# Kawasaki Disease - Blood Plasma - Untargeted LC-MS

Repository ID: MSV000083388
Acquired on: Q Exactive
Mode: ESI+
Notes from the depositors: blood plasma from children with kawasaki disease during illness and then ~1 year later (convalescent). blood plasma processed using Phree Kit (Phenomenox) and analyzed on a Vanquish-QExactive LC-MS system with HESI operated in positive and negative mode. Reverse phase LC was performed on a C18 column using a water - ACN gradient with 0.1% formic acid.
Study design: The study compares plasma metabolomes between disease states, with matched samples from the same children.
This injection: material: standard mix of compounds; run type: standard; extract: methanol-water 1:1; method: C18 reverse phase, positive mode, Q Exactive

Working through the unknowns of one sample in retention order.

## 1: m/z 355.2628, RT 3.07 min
91.881 10
91.885 13
109.101 10 C8H13+
119.086 9 C9H11+
145.102 10 C11H13+
147.118 8
173.134 10 C13H17+
319.243 10 C24H31+
337.253 35 C24H33O+
355.263 100 C24H35O2+ precursor
ID: Best ion formula, uncertain: C24H35O2+. Likely class: Steroids and steroid derivatives. Estimated probability 0.68.
Structure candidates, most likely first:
- C=C1C(=O)C2C3CCC(CCCC(=O)O)C3(C)CCC2C2(C)CCCCC12 as [M+H-H2O]+ 0.08
- 12-Ketolithocholic acid, CC(CCC(=O)O)C1CCC2C3CCC4CC(O)CCC4(C)C3CC(=O)C12C as [M+H-2H2O]+ 0.03
- other 0.89

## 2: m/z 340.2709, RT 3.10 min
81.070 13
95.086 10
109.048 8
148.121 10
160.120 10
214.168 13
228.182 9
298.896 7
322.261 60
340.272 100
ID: Neutral losses: H2O to 322.261. Small ions: 95.086 C7H11+, 81.070 C6H9+.

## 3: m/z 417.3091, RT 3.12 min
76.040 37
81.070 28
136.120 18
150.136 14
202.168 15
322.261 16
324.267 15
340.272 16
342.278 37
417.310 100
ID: Neutral losses: C2H5NO2 to 342.278. Small ions: 81.070 C6H9+, 76.040 C2H6NO2+.

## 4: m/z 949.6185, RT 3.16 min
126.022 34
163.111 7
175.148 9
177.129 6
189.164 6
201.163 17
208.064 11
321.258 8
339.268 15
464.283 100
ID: Unassigned.

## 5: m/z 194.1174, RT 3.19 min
58.066 17 C3H8N+
91.882 2
107.049 2
135.044 55 C8H7O2+
146.815 1
176.071 1
194.118 100 C11H16NO2+ precursor
ID: Tentatively (4-carboxyphenyl)methyl-trimethylazanium, C[N+](C)(C)Cc1ccc(C(=O)O)cc1 (C11H16NO2, [M]+). Estimated probability 0.58.
Structure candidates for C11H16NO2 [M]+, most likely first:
- (4-carboxyphenyl)methyl-trimethylazanium, C[N+](C)(C)Cc1ccc(C(=O)O)cc1 0.58
- (3-carboxyphenyl)methyl-trimethylazanium, C[N+](C)(C)Cc1cccc(C(=O)O)c1 0.06
- other 0.36

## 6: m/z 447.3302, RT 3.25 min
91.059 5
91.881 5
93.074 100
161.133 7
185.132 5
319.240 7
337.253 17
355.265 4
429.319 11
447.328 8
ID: Neutral losses: H2O to 429.319. Small ions: 161.133 C12H17+.

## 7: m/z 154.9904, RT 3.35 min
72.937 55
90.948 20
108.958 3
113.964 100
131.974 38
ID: Reads as inorganic or metal-containing ion. Estimated probability 0.80.

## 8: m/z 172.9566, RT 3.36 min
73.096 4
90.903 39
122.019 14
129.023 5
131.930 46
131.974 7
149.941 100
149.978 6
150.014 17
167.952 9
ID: Reads as inorganic or metal-containing ion. Estimated probability 0.80.

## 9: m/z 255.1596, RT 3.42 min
57.070 8 C4H9+
109.101 17 C8H13+
137.096 6 C9H13O+
139.075 8 C8H11O2+
149.133 14 C11H17+
151.148 11 C11H19+
167.144 10 C11H19O+
195.138 100 C12H19O2+
232.929 6
255.161 8 C14H23O4+ precursor
ID: Ion C14H23O4+, likely [M+H]+ of C14H22O4; structure open. Estimated probability 0.90.

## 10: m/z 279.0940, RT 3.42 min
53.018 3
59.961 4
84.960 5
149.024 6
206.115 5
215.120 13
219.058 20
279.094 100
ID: Best ion formula, uncertain: C18H16OP+. A better scan would help confirm this.

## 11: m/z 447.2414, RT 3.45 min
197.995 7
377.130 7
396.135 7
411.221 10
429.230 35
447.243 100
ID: Neutral losses: 2 H2O to 411.221. Candidate ion formulas, none certain: C25H36ClN2O3+ (score 0.41, explains 69%).

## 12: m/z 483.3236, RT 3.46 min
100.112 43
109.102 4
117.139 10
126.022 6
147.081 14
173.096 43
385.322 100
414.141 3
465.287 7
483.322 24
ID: Small ions: 117.139 C6H17N2+, 100.112 C6H14N+. Candidate ion formulas, none certain: C29H43N2O4+ (score 0.09, explains 76%).

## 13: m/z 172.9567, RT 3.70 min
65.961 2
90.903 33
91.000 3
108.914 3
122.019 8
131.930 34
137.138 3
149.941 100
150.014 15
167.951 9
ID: Reads as inorganic or metal-containing ion. Estimated probability 0.80.

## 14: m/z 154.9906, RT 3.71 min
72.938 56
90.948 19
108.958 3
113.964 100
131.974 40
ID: Reads as inorganic or metal-containing ion. Estimated probability 0.80.

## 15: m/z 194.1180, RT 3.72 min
58.066 20 C3H8N+
58.961 2
107.049 3 C7H7O+
129.978 1
135.044 63 C8H7O2+
194.118 100 C11H16NO2+ precursor
ID: Tentatively (4-carboxyphenyl)methyl-trimethylazanium, C[N+](C)(C)Cc1ccc(C(=O)O)cc1 (C11H16NO2, [M]+). Estimated probability 0.58.
Structure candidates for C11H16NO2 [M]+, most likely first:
- (4-carboxyphenyl)methyl-trimethylazanium, C[N+](C)(C)Cc1ccc(C(=O)O)cc1 0.58
- (3-carboxyphenyl)methyl-trimethylazanium, C[N+](C)(C)Cc1cccc(C(=O)O)c1 0.06
- other 0.36

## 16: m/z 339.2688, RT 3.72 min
95.086 11 C7H11+
105.070 12 C8H9+
107.086 12 C8H11+
135.117 13
147.117 10
159.117 15 C12H15+
199.149 11 C15H19+
211.149 12 C16H19+
321.258 58 C24H33+
339.268 100 C24H35O+ precursor
ID: Best ion formula, uncertain: C24H35O+. Possibly formed in the source. Estimated probability 0.80.

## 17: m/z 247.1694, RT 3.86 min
81.070 13 C6H9+
95.086 12 C7H11+
105.070 21 C8H9+
119.086 19 C9H11+
124.087 100
133.101 12
147.117 19
187.148 23 C14H19+
211.148 18 C16H19+
247.170 50 C16H23O2+ precursor
ID: Ion formula C16H23O2+; adduct and structure open. Estimated probability 1.00.

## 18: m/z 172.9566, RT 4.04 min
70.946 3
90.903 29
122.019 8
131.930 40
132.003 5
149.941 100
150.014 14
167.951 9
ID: Reads as inorganic or metal-containing ion. Estimated probability 0.80.

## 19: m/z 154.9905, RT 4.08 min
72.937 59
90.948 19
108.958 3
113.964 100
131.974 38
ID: Reads as inorganic or metal-containing ion. Estimated probability 0.80.

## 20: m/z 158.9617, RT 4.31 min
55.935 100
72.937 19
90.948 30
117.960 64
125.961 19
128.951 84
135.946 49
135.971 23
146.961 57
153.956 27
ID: Reads as inorganic or metal-containing ion. Estimated probability 0.80.

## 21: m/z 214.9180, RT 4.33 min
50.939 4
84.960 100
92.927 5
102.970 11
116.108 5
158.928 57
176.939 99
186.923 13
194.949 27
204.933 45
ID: Reads as inorganic or metal-containing ion. Estimated probability 0.80.

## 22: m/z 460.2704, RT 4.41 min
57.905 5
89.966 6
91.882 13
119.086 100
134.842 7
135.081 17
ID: Small ions: 135.081 C9H11O+, 119.086 C9H11+. Candidate ion formulas, none certain: C26H38NO6+ (score 0.16, explains 56%).

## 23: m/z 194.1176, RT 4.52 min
58.066 18 C3H8N+
59.073 2
91.880 1
91.885 2
107.049 3 C7H7O+
134.105 1
135.044 55 C8H7O2+
178.022 1
194.118 100 C11H16NO2+ precursor
ID: Tentatively (4-carboxyphenyl)methyl-trimethylazanium, C[N+](C)(C)Cc1ccc(C(=O)O)cc1 (C11H16NO2, [M]+). Estimated probability 0.57.
Structure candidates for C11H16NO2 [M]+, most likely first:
- (4-carboxyphenyl)methyl-trimethylazanium, C[N+](C)(C)Cc1ccc(C(=O)O)cc1 0.57
- (3-carboxyphenyl)methyl-trimethylazanium, C[N+](C)(C)Cc1cccc(C(=O)O)c1 0.06
- other 0.37

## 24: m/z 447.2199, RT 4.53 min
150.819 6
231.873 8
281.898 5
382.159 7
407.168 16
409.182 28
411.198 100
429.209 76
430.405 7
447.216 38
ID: Neutral losses: H2O to 429.209, 2 H2O to 411.198. Candidate ion formulas, none certain: C19H36NaO10+ (score 0.57, explains 59%); C25H35O5S+ (score 0.22, explains 59%). The first would be C19H36O10 as [M+Na]+.

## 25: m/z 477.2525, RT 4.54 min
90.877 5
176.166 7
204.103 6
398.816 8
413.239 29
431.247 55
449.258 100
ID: Neutral losses: CO to 449.258, CH2O2 to 431.247. Candidate ion formulas, none certain: C24H37N4O4S+ (score 0.14, explains 69%).

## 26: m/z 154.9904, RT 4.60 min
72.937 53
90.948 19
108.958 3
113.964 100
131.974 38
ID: Reads as inorganic or metal-containing ion. Estimated probability 0.80.

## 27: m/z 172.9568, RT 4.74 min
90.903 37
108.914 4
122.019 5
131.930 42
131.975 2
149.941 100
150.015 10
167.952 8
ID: Reads as inorganic or metal-containing ion. Estimated probability 0.80.

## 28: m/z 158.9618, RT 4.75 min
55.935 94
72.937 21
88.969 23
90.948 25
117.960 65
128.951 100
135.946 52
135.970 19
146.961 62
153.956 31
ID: Reads as inorganic or metal-containing ion. Estimated probability 0.80.

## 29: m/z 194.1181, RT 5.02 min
58.066 16 C3H8N+
58.961 2
84.960 2
99.987 2
107.050 3 C7H7O+
111.968 3
129.979 2
133.910 1
135.044 60 C8H7O2+
194.118 100 C11H16NO2+ precursor
ID: Tentatively (4-carboxyphenyl)methyl-trimethylazanium, C[N+](C)(C)Cc1ccc(C(=O)O)cc1 (C11H16NO2, [M]+). Estimated probability 0.58.
Structure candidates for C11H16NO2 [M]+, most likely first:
- (4-carboxyphenyl)methyl-trimethylazanium, C[N+](C)(C)Cc1ccc(C(=O)O)cc1 0.58
- (3-carboxyphenyl)methyl-trimethylazanium, C[N+](C)(C)Cc1cccc(C(=O)O)c1 0.06
- other 0.36

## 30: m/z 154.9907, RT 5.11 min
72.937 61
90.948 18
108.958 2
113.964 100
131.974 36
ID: Reads as inorganic or metal-containing ion. Estimated probability 0.80.

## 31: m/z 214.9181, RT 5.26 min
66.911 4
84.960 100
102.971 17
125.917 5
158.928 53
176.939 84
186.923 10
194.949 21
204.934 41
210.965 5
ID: Reads as inorganic or metal-containing ion. Estimated probability 0.80.

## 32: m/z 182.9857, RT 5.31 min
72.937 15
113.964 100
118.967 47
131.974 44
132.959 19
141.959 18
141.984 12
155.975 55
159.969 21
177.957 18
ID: Reads as inorganic or metal-containing ion. Estimated probability 0.80.

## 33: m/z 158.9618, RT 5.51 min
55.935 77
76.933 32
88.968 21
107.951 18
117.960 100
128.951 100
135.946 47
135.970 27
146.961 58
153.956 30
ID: Reads as inorganic or metal-containing ion. Estimated probability 0.80.

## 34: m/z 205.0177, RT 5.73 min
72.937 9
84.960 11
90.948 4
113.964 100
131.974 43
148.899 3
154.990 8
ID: Reads as inorganic or metal-containing ion. Estimated probability 0.80.
